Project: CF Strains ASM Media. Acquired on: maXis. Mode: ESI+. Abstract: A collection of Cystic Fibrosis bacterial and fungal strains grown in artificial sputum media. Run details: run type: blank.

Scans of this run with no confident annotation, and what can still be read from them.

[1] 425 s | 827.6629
(184.074, 100%),(366.134, 19%),(297.230, 17%) "C13H34N2O3P+",(385.259, 16%),(432.695, 15%),(204.092, 15%)
(630.625, 14%),(812.659, 14%),(176.069, 13%) "C10H10NO2+",(646.476, 13%) "C35H69NO7P+",(277.086, 13%),(568.364, 13%)
(631.656, 13%),(689.643, 13%),(827.654, 13%) "C47H92N2O7P+ (precursor)",(565.552, 12%) "C37H73O3+",(169.071, 12%),(379.831, 12%)
What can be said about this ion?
Best ion formula, uncertain: C47H92N2O7P+.

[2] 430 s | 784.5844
(184.075, 100%) "C12H10NO+",(185.076, 18%),(146.981, 12%),(156.012, 11%),(662.887, 11%),(133.859, 10%)
(524.380, 10%),(627.575, 10%) "C42H75O3+",(376.129, 9%),(666.493, 9%),(707.045, 9%),(324.321, 9%)
(170.070, 9%),(181.119, 9%),(489.119, 9%),(151.142, 9%),(500.781, 9%),(781.549, 9%)
Annotation?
Likely the lipid PC 36:3 (C44H82NO8P, [M+H]+).

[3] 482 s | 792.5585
(184.074, 100%) "C5H15NO4P+",(185.077, 18%),(651.529, 13%),(164.036, 13%) "C8H6NO3+",(265.253, 12%) "C18H33O+",(605.555, 12%)
(156.999, 10%),(104.109, 10%),(341.312, 10%),(86.101, 9%),(368.160, 9%) "C18H27NO5P+",(667.522, 9%)
(607.643, 9%),(67.029, 8%),(493.023, 8%),(454.942, 8%),(117.075, 8%),(650.542, 8%)
Best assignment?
Best ion formula, uncertain: C45H79NO8P+. Likely class: Glycerophospholipids.

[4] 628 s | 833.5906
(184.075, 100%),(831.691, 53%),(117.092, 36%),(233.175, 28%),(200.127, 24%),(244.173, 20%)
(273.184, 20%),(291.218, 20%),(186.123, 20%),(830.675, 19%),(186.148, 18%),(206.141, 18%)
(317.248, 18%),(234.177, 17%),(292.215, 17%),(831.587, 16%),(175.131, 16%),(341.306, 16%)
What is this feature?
Fragments with one fitting formula: 117.092 C6H13O2+.
